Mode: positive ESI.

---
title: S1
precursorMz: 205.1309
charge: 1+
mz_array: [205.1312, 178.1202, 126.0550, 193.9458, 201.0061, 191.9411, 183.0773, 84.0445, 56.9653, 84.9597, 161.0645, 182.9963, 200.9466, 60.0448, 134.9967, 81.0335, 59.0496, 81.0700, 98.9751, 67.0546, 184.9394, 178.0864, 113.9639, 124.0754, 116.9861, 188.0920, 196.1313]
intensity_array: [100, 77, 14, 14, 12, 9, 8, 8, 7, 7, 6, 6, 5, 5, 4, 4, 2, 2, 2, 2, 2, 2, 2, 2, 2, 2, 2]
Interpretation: Best ion formula, uncertain: C10H18N2NaO+. Estimated probability 0.62. Eluted at 195 s.
Peaks:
m/z 60.0448 C2H6NO+ (loss of C8H12NNa)
m/z 81.0335 C5H5O+ (loss of C5H13N2Na)
m/z 84.0445 C4H6NO+ (loss of C6H12NNa)
m/z 178.1202 C9H17NNaO+ (loss of HCN)
m/z 205.1312 C10H18N2NaO+ precursor

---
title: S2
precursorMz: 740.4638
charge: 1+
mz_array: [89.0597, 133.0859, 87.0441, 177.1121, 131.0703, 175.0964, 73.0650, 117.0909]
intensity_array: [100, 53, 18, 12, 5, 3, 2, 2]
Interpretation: Likely HO-PEG16-OH, OCCOCCOCCOCCOCCOCCOCCOCCOCCOCCOCCOCCOCCOCCOCCOCCO (C32H66O17, [M+NH4]+). Estimated probability 0.84. Eluted at 196 s.
Peaks:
m/z 87.0441 C4H7O2+
m/z 89.0597 C4H9O2+ (piece *CCOCCO)
m/z 131.0703 C6H11O3+
m/z 177.1121 C8H17O4+ (piece *CCOCCOCCOCCO)
Chance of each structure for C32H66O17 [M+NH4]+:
0.84 HO-PEG16-OH, OCCOCCOCCOCCOCCOCCOCCOCCOCCOCCOCCOCCOCCOCCOCCOCCO
0.16 not listed

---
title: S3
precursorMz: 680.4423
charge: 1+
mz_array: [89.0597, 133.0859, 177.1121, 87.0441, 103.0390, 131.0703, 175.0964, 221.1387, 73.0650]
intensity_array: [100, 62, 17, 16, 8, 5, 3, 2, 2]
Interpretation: Ion C30H66NO15+, likely [M+NH4]+ of C30H62O15; structure open. Estimated probability 0.87. Eluted at 188 s.
Peaks:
m/z 87.0441 C4H7O2+
m/z 89.0597 C4H9O2+
m/z 103.0390 C4H7O3+
m/z 131.0703 C6H11O3+
m/z 177.1121 C8H17O4+
Chance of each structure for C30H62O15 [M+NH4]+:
0.43 CCOCCOCCOCCOCCOCCOCCOCCOCCOCCOCCOCCOCCOCCOCCO
0.17 OCCOCCOCCOCCOCCOCCOCCCCOCCOCCOCCOCCOCCOCCOCCO
0.40 not listed

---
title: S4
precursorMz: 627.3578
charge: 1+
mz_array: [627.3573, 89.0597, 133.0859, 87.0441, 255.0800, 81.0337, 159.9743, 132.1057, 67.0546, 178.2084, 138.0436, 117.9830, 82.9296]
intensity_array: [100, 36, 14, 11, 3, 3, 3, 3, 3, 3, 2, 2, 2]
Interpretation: Ion C27H56NaO14+, likely [M+Na]+ of C27H56O14; structure open. Another ion of the same compound would help confirm this. Estimated probability 0.80. Eluted at 199 s.
Peaks:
m/z 67.0546 C5H7+
m/z 81.0337 C5H5O+
m/z 87.0441 C4H7O2+
m/z 89.0597 C4H9O2+
m/z 627.3573 C27H56NaO14+ precursor

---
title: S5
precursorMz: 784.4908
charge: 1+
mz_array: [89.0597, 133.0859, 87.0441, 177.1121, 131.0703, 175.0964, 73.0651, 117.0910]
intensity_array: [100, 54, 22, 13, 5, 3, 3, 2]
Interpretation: Likely HO-PEG17-OH, OCCOCCOCCOCCOCCOCCOCCOCCOCCOCCOCCOCCOCCOCCOCCOCCOCCO (C34H70O18, [M+NH4]+). Class: Organooxygen compounds. Estimated probability 0.87. Eluted at 200 s.
Peaks:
m/z 87.0441 C4H7O2+
m/z 89.0597 C4H9O2+ (piece *CCOCCO)
m/z 131.0703 C6H11O3+
m/z 177.1121 C8H17O4+ (piece *CCOCCOCCOCCO)
Chance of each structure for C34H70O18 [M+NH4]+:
0.87 HO-PEG17-OH, OCCOCCOCCOCCOCCOCCOCCOCCOCCOCCOCCOCCOCCOCCOCCOCCOCCO
0.13 not listed

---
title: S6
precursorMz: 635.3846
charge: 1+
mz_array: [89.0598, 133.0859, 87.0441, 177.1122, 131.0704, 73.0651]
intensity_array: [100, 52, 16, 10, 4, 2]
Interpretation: Likely HO-PEG14-OH, OCCOCCOCCOCCOCCOCCOCCOCCOCCOCCOCCOCCOCCOCCO (C28H58O15, [M+H]+). Class: Organooxygen compounds. Estimated probability 0.83. Eluted at 188 s.
Peaks:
m/z 87.0441 C4H7O2+
m/z 89.0598 C4H9O2+ (piece *CCOCCO)
m/z 131.0704 C6H11O3+
m/z 177.1122 C8H17O4+ (piece *CCOCCOCCOCCO)
Chance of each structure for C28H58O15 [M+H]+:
0.83 HO-PEG14-OH, OCCOCCOCCOCCOCCOCCOCCOCCOCCOCCOCCOCCOCCOCCO
0.17 not listed

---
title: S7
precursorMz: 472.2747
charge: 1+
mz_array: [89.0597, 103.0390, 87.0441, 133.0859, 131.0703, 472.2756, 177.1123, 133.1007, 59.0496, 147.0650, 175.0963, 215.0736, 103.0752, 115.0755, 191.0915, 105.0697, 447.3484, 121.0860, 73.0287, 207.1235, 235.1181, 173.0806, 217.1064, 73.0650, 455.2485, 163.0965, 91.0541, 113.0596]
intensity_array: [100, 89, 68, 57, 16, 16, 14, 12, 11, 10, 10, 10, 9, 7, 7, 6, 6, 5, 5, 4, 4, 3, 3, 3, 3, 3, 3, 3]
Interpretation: Ion C20H42NO11+, likely [M+NH4]+ of C20H38O11; structure open. Estimated probability 0.85. Eluted at 188 s.
Peaks:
m/z 59.0496 C3H7O+
m/z 73.0287 C3H5O2+
m/z 87.0441 C4H7O2+
m/z 89.0597 C4H9O2+
m/z 103.0390 C4H7O3+
m/z 103.0752 C5H11O2+
m/z 105.0697 C8H9+
m/z 115.0755 C6H11O2+
m/z 121.0860 C5H13O3+
m/z 131.0703 C6H11O3+
m/z 147.0650 C6H11O4+
m/z 175.0963 C8H15O4+
m/z 177.1123 C8H17O4+
m/z 191.0915 C8H15O5+
m/z 472.2756 C20H42NO11+ precursor
Chance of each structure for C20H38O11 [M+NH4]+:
0.15 O=C1COCCOCCOCCOCCOCCOCCOCCOCCOCCO1 (in silico)
0.03 C=COCCOCCOCCOCCOCCOCCOCCOCCOCC(=O)O
0.82 not listed

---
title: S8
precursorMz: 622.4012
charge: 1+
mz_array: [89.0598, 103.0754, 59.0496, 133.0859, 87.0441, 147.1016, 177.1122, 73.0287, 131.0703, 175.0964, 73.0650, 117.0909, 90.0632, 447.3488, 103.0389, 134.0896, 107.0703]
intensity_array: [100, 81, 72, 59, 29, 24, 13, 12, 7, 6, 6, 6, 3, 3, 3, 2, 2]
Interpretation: [M+NH4]+ of C27H56O14; best candidate, uncertain: COCCOCCOCCOCCOCCOCCOCCOCCOCCOCCOCCOCCOCCO. Estimated probability 0.65. Eluted at 199 s.
Peaks:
m/z 59.0496 C3H7O+
m/z 73.0287 C3H5O2+
m/z 73.0650 C4H9O+
m/z 87.0441 C4H7O2+
m/z 89.0598 C4H9O2+
m/z 103.0754 C5H11O2+
m/z 117.0909 C6H13O2+
m/z 131.0703 C6H11O3+
m/z 147.1016 C7H15O3+
m/z 175.0964 C8H15O4+
m/z 177.1122 C8H17O4+
Chance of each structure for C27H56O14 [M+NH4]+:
0.65 COCCOCCOCCOCCOCCOCCOCCOCCOCCOCCOCCOCCOCCO
0.35 not listed

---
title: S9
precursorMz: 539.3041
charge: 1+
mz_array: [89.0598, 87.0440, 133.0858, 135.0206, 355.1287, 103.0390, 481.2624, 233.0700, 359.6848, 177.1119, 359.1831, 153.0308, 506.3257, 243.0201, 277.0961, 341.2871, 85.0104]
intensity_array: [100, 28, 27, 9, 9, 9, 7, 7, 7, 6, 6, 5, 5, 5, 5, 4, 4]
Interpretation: [M+Na]+ of C23H48O12; best candidate, uncertain: COCCOCCOCCOCCOCCOCCOCCOCCOCCOCCOCCO. Another ion of the same compound would help confirm this. Estimated probability 0.61. Eluted at 190 s.
Peaks:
m/z 87.0440 C4H7O2+
m/z 89.0598 C4H9O2+
m/z 103.0390 C4H7O3+
m/z 177.1119 C8H17O4+

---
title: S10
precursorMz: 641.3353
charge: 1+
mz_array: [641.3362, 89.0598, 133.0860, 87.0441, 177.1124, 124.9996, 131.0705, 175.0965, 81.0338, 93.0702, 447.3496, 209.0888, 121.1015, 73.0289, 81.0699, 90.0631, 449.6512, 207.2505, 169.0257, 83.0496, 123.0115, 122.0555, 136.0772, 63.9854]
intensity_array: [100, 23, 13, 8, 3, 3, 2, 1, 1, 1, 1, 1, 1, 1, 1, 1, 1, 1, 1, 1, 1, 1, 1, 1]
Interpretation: Best ion formula, uncertain: C27H54NaO15+. Another ion of the same compound would help confirm this. Estimated probability 0.69. Eluted at 201 s.
Peaks:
m/z 81.0338 C5H5O+
m/z 87.0441 C4H7O2+
m/z 89.0598 C4H9O2+
m/z 93.0702 C7H9+
m/z 131.0705 C6H11O3+
m/z 175.0965 C8H15O4+
m/z 177.1124 C8H17O4+
m/z 641.3362 C27H54NaO15+ precursor

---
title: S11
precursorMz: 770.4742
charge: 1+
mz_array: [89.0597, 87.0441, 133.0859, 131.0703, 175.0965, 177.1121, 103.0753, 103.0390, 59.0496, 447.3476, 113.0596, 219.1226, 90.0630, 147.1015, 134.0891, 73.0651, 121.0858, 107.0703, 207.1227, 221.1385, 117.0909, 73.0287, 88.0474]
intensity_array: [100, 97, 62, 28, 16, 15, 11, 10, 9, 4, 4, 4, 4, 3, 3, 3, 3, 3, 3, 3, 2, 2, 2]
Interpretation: Best ion formula, uncertain: C33H72NO18+. Estimated probability 0.62. Eluted at 199 s.
Peaks:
m/z 59.0496 C3H7O+
m/z 87.0441 C4H7O2+
m/z 89.0597 C4H9O2+
m/z 103.0390 C4H7O3+
m/z 103.0753 C5H11O2+
m/z 113.0596 C6H9O2+
m/z 131.0703 C6H11O3+
m/z 175.0965 C8H15O4+
m/z 177.1121 C8H17O4+

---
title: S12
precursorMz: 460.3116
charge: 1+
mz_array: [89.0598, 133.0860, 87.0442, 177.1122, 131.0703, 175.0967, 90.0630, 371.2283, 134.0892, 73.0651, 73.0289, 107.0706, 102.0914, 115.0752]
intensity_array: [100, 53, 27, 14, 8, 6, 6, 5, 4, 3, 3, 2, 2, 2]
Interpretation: Ion C20H46NO10+, likely [M+NH4]+ of C20H42O10; structure open. Class: Organooxygen compounds. Estimated probability 0.87. Eluted at 186 s.
Peaks:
m/z 87.0442 C4H7O2+
m/z 89.0598 C4H9O2+
m/z 131.0703 C6H11O3+
m/z 175.0967 C8H15O4+
m/z 177.1122 C8H17O4+
m/z 371.2283 C16H35O9+ (loss of C4H11NO)
Chance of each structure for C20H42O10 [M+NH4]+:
0.49 PEG-10EO, CCOCCOCCOCCOCCOCCOCCOCCOCCOCCO
0.51 not listed

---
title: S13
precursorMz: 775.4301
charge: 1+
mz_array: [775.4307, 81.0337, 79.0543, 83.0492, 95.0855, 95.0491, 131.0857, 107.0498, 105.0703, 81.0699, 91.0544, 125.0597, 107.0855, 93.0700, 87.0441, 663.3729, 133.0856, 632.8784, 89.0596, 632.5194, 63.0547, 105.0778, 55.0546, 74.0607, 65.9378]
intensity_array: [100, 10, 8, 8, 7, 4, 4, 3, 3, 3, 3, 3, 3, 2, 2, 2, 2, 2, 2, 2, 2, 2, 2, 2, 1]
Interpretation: Best ion formula, uncertain: C33H68NaO18+. Another ion of the same compound would help confirm this. Estimated probability 0.51. Eluted at 199 s.
Peaks:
m/z 55.0546 C4H7+
m/z 79.0543 C6H7+
m/z 81.0337 C5H5O+
m/z 81.0699 C6H9+
m/z 83.0492 C5H7O+
m/z 87.0441 C4H7O2+
m/z 89.0596 C4H9O2+
m/z 91.0544 C7H7+
m/z 93.0700 C7H9+
m/z 95.0491 C6H7O+
m/z 95.0855 C7H11+
m/z 105.0703 C8H9+
m/z 107.0498 C7H7O+
m/z 107.0855 C8H11+
m/z 125.0597 C7H9O2+
m/z 131.0857 C10H11+
m/z 775.4307 C33H68NaO18+ precursor

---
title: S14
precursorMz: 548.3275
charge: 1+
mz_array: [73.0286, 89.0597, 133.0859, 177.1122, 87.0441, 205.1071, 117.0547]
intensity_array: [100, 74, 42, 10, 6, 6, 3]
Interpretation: Ion C23H50NO13+, likely [M+NH4]+ of C23H46O13; structure open. Estimated probability 0.88. Eluted at 189 s.
Peaks:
m/z 73.0286 C3H5O2+
m/z 87.0441 C4H7O2+
m/z 89.0597 C4H9O2+
m/z 177.1122 C8H17O4+
m/z 205.1071 C9H17O5+
Chance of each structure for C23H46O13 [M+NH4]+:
0.20 O=COCCOCCOCCOCCOCCOCCOCCOCCOCCOCCOCCO (in silico)
0.80 not listed

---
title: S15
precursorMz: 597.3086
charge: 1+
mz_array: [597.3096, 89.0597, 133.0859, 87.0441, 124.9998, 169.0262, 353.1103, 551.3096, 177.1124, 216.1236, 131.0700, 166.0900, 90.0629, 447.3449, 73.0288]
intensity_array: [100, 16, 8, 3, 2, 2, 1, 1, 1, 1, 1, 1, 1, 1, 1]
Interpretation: Ion C25H50NaO14+, likely [M+Na]+ of C25H50O14; structure open. Class: Carboxylic acids and derivatives. Another ion of the same compound would help confirm this. Estimated probability 0.87. Eluted at 196 s.
Peaks:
m/z 87.0441 C4H7O2+
m/z 89.0597 C4H9O2+
m/z 131.0700 C6H11O3+
m/z 177.1124 C8H17O4+
m/z 597.3096 C25H50NaO14+ precursor

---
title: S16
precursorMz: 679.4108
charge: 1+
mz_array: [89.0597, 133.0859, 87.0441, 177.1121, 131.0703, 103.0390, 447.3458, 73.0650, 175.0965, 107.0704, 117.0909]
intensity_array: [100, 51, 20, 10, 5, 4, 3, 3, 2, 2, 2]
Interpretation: Likely HO-PEG15-OH, OCCOCCOCCOCCOCCOCCOCCOCCOCCOCCOCCOCCOCCOCCOCCO (C30H62O16, [M+H]+). Class: Organooxygen compounds. Estimated probability 0.86. Eluted at 193 s.
Peaks:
m/z 87.0441 C4H7O2+
m/z 89.0597 C4H9O2+ (piece *CCOCCO)
m/z 103.0390 C4H7O3+
m/z 131.0703 C6H11O3+
m/z 177.1121 C8H17O4+ (piece *CCOCCOCCOCCO)
Chance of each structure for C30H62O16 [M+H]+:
0.86 HO-PEG15-OH, OCCOCCOCCOCCOCCOCCOCCOCCOCCOCCOCCOCCOCCOCCOCCO
0.14 not listed

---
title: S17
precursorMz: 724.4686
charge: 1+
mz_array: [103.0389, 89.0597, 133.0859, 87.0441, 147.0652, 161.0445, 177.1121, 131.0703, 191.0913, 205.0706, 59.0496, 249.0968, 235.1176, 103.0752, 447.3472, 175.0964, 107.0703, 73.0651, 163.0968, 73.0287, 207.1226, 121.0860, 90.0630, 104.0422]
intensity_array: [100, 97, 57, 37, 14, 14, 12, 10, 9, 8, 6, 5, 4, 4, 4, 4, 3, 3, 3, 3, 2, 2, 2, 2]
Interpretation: Best ion formula, uncertain: C32H70NO16+. Estimated probability 0.64. Eluted at 194 s.
Peaks:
m/z 59.0496 C3H7O+
m/z 87.0441 C4H7O2+
m/z 89.0597 C4H9O2+
m/z 103.0389 C4H7O3+
m/z 103.0752 C5H11O2+
m/z 131.0703 C6H11O3+
m/z 147.0652 C6H11O4+
m/z 161.0445 C6H9O5+
m/z 177.1121 C8H17O4+
m/z 191.0913 C8H15O5+
m/z 205.0706 C8H13O6+
m/z 235.1176 C10H19O6+
m/z 249.0968 C10H17O7+

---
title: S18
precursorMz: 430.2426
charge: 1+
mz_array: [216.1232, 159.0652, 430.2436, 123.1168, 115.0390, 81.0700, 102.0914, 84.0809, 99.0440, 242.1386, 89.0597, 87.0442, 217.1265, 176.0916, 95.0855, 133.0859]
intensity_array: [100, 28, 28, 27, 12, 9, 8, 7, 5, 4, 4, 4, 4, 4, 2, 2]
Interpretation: Likely COC(=O)CCC(=O)OCCN1C(C)(C)CC(OC(=O)CCC(=O)OC)CC1(C)C (C21H35NO8, [M+H]+). Class: Carboxylic acids and derivatives. Estimated probability 0.78. Eluted at 191 s.
Peaks:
m/z 81.0700 C6H9+
m/z 84.0809 C5H10N+ tetrahydropyridinium (piperidine type)
m/z 87.0442 C4H7O2+ (piece *CCC(=O)OC)
m/z 89.0597 C4H9O2+ (piece *CCC(=O)OC)
m/z 99.0440 C5H7O2+
m/z 102.0914 C5H12NO+
m/z 115.0390 C5H7O3+ (piece *C(=O)CCC(=O)OC)
m/z 123.1168 C9H15+
m/z 159.0652 C7H11O4+ (piece *CCOC(=O)CCC(=O)OC)
m/z 176.0916 C7H14NO4+
m/z 216.1232 C10H18NO4+
m/z 242.1386 C12H20NO4+ (loss of C9H16O4)
m/z 430.2436 C21H36NO8+ precursor
Chance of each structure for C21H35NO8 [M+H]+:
0.78 COC(=O)CCC(=O)OCCN1C(C)(C)CC(OC(=O)CCC(=O)OC)CC1(C)C
0.22 not listed

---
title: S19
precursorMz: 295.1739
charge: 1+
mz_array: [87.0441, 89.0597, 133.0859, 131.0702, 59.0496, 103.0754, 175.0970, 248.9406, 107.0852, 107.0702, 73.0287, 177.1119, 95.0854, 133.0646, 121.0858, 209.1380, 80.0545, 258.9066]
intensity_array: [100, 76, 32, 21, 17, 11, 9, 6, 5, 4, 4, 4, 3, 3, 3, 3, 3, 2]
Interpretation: Ion C13H27O7+, likely [M+H]+ of C13H26O7; structure open. Estimated probability 0.72. Eluted at 195 s.
Peaks:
m/z 59.0496 C3H7O+
m/z 87.0441 C4H7O2+
m/z 89.0597 C4H9O2+
m/z 103.0754 C5H11O2+ (loss of C8H16O5)
m/z 107.0702 C4H11O3+ (loss of C9H16O4)
m/z 107.0852 C8H11+ (loss of C5H16O7)
m/z 131.0702 C6H11O3+ (loss of C7H16O4)
m/z 175.0970 C8H15O4+ (loss of C5H12O3)
Chance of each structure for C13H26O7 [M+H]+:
0.18 COCCOCCOCCOCCOCCC(=O)OC
0.82 not listed

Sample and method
Source: Homo sapiens
Acquired on: Q Exactive
Study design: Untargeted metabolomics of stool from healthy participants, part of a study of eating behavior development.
Material: stool
Clinical group: healthy
Extract: ethanol-water (9:1)
Method: C18 RP-UHPLC, Q Exactive, positive mode
Project: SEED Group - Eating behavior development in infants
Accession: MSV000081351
